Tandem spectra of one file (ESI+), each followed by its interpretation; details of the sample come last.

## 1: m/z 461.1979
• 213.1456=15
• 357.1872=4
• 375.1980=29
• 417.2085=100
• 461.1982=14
Best ion formula, uncertain: C19H34NaO11+. (p = 0.67). Retention 6.4 min.
Annotated peaks: 461.1982: precursor; 417.2085: C18H34NaO9+ (CO2 lost); 375.1980: C16H32NaO8+ (C3H2O3 lost); 357.1872: C16H30NaO7+; 213.1456: C10H22NaO3+

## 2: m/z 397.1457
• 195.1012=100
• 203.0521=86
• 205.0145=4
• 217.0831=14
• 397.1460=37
Best ion formula, uncertain: C17H26NaO9+. (p = 0.77). Retention 4.6 min.
Annotated peaks: 397.1460: precursor; 217.0831: C11H14NaO3+; 203.0521: C6H12NaO6+; 195.1012: C11H15O3+

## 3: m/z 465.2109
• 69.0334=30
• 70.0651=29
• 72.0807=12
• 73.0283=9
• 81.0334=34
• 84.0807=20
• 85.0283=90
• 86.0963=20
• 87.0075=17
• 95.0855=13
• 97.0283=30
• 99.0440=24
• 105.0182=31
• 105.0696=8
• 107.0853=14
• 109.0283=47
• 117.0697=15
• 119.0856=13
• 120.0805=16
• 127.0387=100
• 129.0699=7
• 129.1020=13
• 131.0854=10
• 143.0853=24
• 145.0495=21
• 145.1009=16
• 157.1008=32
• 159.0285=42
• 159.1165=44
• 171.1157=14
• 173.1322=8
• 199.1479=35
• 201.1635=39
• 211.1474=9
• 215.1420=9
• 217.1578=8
Low-mass fragments fit 173.1322 C13H17+, 159.1165 C12H15+, 159.0285 C6H7O5+, 157.1008 C12H13+, 145.1009 C11H13+, 145.0495 C6H9O4+, 143.0853 C11H11+, 131.0854 C10H11+, 129.1020 C6H13N2O+, 129.0699 C10H9+, 127.0387 C6H7O3+, 120.0805 C8H10N+, 119.0856 C9H11+, 117.0697 C9H9+, 109.0283 C6H5O2+, 107.0853 C8H11+, 105.0696 C8H9+, 105.0182 C3H5O4+, 99.0440 C5H7O2+, 97.0283 C5H5O2+, 95.0855 C7H11+, 87.0075 C3H3O3+, 86.0963 C5H12N+, 85.0283 C4H5O2+, 84.0807 C5H10N+, 81.0334 C5H5O+, 73.0283 C3H5O2+, 72.0807 C4H10N+, 70.0651 C4H8N+, 69.0334 C4H5O+. Often a marker: 120.0805 (phenylalanine immonium), 86.0963 (leucine or isoleucine immonium), 84.0807 (lysine or pipecolate immonium); isomers are possible. Retention 4.8 min.

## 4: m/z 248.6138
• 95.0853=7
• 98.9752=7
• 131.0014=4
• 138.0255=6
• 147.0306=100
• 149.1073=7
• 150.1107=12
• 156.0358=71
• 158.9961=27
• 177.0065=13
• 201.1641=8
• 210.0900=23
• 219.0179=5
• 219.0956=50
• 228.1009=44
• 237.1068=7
Not annotated. Retention 5.2 min.

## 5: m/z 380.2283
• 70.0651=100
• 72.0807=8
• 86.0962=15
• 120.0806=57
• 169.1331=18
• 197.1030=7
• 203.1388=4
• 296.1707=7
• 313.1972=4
Ranked ion formulas (unconfirmed): C18H30N5O4+ (score 0.59, explains 92%). If right, neutral C18H29N5O4, [M+H]+. Under C18H30N5O4+: assigned ions: 296.1707 C13H22N5O3+, 203.1388 C9H19N2O3+, 197.1030 C8H13N4O2+, 169.1331 C9H17N2O+, 120.0806 C8H10N+, 86.0962 C5H12N+, 72.0807 C4H10N+, 70.0651 C4H8N+. Retention 4.5 min.

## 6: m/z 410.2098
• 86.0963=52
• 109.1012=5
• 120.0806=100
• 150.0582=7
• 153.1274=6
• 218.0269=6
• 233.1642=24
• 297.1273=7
Likely formula C20H31N3O4S ([M+H]+, ion C20H32N3O4S+). Likely class: Polypeptides. (p = 0.97). Retention 5.2 min.
Annotated peaks: 233.1642: C14H21N2O+; 218.0269: C11H8NO2S+; 153.1274: C10H17O+; 150.0582: C5H12NO2S+; 120.0806: C8H10N+; 109.1012: C8H13+; 86.0963: C5H12N+
Possible structures for C20H31N3O4S [M+H]+ (probability): Leu-Phe-Met, CSCCC(NC(=O)C(Cc1ccccc1)NC(=O)C(N)CC(C)C)C(=O)O: 0.06; Ile-Phe-Met, CCC(C)C(N)C(=O)NC(Cc1ccccc1)C(=O)NC(CCSC)C(=O)O: 0.06; not listed: 0.88

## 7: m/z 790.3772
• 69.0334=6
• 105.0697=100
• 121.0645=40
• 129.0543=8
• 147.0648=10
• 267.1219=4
Likely formula C22H26O6 ([2M+NH4]+, ion C44H56NO12+). This ion alone may not settle the call. (p = 0.90). Retention 9.2 min.
Annotated peaks: 267.1219: C14H19O5+; 147.0648: C6H11O4+; 129.0543: C6H9O3+; 121.0645: C8H9O+; 105.0697: C8H9+; 69.0334: C4H5O+

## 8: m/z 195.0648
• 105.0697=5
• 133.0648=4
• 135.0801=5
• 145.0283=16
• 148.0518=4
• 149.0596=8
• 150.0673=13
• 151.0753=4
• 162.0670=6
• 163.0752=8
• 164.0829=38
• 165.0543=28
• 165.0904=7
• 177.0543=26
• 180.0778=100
The ion is C10H11O4+. Retention 5.3 min.

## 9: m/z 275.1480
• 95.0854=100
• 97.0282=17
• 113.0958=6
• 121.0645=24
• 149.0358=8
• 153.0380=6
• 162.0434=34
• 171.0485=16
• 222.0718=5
Neutral losses: C6H12O6 to 95.0854. Low-mass fragments fit 121.0645 C8H9O+, 113.0958 C7H13O+, 97.0282 C5H5O2+, 95.0854 C7H11+. Retention 9.2 min.

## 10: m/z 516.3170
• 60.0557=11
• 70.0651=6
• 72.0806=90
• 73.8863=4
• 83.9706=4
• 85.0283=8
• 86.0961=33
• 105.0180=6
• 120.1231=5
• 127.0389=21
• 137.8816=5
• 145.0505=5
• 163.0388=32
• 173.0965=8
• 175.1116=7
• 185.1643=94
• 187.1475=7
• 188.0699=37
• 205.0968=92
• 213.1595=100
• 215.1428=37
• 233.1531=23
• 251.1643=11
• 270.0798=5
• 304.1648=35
Likely formula C27H41N5O5 ([M+H]+, ion C27H42N5O5+). Likely class: Polypeptides. (p = 0.74). Retention 5.7 min.
Annotated peaks: 304.1648: C16H22N3O3+; 251.1643: C15H23O3+; 233.1531: C15H21O2+; 215.1428: C15H19O+; 213.1595: C11H21N2O2+; 205.0968: C11H13N2O2+; 188.0699: C11H10NO2+; 187.1475: C14H19+; 185.1643: C10H21N2O+; 175.1116: C12H15O+; 173.0965: C12H13O+; 163.0388: C9H7O3+; 145.0505: C7H5N4+; 127.0389: C6H7O3+; 105.0180: C3H5O4+; 86.0961: C5H12N+; 85.0283: C4H5O2+; 72.0806: C4H10N+; 70.0651: C4H8N+

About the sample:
Source: Nicotiana benthamiana
Instrument: Q Exactive
Preparation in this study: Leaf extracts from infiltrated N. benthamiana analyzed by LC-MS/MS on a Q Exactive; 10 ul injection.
Material: leaf
Treatment: no labeled substrate
Genotype: expressing PmOMT4
Study: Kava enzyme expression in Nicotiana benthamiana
